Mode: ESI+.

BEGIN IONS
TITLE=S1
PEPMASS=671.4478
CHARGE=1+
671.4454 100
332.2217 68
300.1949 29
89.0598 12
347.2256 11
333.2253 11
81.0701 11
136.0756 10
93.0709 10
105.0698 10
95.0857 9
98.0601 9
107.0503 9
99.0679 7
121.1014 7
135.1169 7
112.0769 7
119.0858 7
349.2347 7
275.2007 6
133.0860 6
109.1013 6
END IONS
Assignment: Small ions: 105.0698 C8H9+, 98.0601 C5H8NO+, 95.0857 C7H11+, 89.0598 C4H9O2+, 81.0701 C6H9+. Often a marker: 89.0598 (polyethylene glycol unit); isomers are possible. RT = 341 s

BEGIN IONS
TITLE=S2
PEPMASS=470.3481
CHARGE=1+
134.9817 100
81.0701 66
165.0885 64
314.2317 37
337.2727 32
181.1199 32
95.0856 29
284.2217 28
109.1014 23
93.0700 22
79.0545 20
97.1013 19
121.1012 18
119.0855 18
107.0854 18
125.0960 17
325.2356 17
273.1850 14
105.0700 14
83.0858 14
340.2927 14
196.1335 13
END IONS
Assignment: Small ions: 109.1014 C8H13+, 95.0856 C7H11+, 93.0700 C7H9+, 81.0701 C6H9+, 79.0545 C6H7+. RT = 339 s

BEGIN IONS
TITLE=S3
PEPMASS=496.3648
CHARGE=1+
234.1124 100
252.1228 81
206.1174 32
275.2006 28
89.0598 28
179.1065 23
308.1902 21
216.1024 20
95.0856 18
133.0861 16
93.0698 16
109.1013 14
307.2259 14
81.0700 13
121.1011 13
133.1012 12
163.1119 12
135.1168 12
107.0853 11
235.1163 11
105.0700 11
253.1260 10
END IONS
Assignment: Best ion formula, uncertain: C28H50NO6+. A better scan would help confirm this. (p = 0.72). RT = 339 s

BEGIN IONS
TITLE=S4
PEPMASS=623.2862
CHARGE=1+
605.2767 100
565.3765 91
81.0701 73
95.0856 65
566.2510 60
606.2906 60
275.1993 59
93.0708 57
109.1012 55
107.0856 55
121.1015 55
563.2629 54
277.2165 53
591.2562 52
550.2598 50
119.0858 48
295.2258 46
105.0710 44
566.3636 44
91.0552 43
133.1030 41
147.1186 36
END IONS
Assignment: C36H39N4O6+; most likely C36H38N4O6 as [M+H]+. No structure assigned. A better scan would help confirm this. (p = 0.74). RT = 342 s

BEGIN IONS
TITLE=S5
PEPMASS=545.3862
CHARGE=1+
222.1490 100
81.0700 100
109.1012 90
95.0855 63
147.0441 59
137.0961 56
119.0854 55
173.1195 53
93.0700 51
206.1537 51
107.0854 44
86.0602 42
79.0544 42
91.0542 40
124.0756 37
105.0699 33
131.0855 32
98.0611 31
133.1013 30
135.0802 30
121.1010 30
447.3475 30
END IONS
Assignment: Small ions: 119.0854 C9H11+, 109.1012 C8H13+, 95.0855 C7H11+, 93.0700 C7H9+, 81.0700 C6H9+. RT = 340 s

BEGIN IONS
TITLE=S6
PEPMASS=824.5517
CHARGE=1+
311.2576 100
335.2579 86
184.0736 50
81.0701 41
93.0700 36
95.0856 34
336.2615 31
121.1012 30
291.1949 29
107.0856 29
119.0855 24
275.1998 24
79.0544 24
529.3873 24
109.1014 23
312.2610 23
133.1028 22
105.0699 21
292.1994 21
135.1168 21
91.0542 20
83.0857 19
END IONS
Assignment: Small ions: 119.0855 C9H11+, 107.0856 C8H11+, 95.0856 C7H11+, 93.0700 C7H9+, 81.0701 C6H9+. RT = 340 s

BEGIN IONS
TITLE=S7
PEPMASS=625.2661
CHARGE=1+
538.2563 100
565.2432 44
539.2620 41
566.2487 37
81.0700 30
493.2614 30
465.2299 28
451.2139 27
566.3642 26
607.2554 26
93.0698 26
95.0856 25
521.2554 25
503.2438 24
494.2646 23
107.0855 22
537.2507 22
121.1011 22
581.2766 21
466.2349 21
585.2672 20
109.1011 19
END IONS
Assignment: Best ion formula, uncertain: C35H37N4O7+. (p = 0.59). RT = 340 s

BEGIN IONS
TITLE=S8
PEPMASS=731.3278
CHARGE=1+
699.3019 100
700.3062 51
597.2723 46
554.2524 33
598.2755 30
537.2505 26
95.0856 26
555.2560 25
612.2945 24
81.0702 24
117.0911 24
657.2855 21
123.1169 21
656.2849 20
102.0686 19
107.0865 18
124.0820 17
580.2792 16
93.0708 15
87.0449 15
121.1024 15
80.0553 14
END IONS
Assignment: Neutral losses: CH4O to 699.3019. Small ions: 123.1169 C9H15+, 117.0911 C6H13O2+, 95.0856 C7H11+, 87.0449 C4H7O2+, 81.0702 C6H9+. RT = 343 s

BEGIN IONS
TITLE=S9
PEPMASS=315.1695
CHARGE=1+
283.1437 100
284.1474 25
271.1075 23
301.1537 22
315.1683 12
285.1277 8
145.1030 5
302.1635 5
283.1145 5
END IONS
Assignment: Tentative formulas, best first: C18H23N2O3+ (score 0.42, explains 57%). Neutral losses: CH4O to 283.1437. RT = 341 s

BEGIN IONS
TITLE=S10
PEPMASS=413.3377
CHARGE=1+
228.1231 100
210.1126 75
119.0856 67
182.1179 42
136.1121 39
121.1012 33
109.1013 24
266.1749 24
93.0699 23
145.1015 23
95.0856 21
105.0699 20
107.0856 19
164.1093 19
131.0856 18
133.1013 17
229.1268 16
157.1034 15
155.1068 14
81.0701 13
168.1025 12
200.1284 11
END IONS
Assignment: Best ion formula, uncertain: C23H45N2O4+. (p = 0.78). RT = 342 s

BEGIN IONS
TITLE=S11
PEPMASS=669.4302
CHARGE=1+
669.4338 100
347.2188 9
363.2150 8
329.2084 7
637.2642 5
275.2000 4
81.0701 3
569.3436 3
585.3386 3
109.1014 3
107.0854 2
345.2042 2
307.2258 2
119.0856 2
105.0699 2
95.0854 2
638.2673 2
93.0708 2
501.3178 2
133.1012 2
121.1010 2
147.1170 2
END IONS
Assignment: Small ions: 119.0856 C9H11+, 109.1014 C8H13+, 107.0854 C8H11+, 105.0699 C8H9+, 81.0701 C6H9+. RT = 342 s

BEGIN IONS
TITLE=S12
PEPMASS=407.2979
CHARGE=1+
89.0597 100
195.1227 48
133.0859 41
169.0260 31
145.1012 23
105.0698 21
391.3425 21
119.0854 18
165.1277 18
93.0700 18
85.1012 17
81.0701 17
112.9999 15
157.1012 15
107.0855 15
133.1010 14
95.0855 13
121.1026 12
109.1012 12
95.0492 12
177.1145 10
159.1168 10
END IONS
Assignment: Small ions: 165.1277 C11H17O+, 145.1012 C11H13+, 119.0854 C9H11+, 105.0698 C8H9+, 89.0597 C4H9O2+. Often a marker: 89.0597 (polyethylene glycol unit); isomers are possible. RT = 342 s

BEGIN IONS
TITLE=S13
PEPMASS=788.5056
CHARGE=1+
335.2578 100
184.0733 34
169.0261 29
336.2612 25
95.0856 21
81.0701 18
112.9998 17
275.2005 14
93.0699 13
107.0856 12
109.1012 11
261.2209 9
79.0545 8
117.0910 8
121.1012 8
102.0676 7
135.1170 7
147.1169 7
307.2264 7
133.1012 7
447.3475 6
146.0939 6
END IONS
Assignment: Small ions: 109.1012 C8H13+, 107.0856 C8H11+, 95.0856 C7H11+, 93.0699 C7H9+, 81.0701 C6H9+. RT = 341 s

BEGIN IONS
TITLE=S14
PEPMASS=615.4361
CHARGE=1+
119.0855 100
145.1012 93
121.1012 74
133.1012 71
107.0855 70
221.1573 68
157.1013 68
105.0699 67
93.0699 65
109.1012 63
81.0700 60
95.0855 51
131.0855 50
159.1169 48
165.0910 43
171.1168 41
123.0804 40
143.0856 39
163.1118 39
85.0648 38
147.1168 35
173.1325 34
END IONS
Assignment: Best ion formula, uncertain: C41H59O4+. (p = 0.64). RT = 342 s

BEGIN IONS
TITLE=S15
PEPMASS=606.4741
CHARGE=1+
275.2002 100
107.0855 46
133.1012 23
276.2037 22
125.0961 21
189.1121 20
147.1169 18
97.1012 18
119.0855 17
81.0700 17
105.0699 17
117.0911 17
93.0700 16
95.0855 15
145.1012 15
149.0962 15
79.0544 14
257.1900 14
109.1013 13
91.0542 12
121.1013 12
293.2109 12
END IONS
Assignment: Tentative formulas, best first: C36H64NO6+ (score 0.57, explains 95%). Assuming C36H64NO6+: main product ions: 275.2002 C18H27O2+, 189.1121 C9H17O4+, 147.1169 C11H15+, 133.1012 C10H13+, 125.0961 C8H13O+, 107.0855 C8H11+. RT = 342 s

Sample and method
Species: Zea mays with Bacillus subtilis
Acquired on: Q-Exactive
Preparation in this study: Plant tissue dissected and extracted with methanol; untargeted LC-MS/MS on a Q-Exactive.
Material: corn plant tissue
Extract: methanol
Treatment: Bacillus subtilis inoculation
Data set: Corn-Bacillus Interaction V
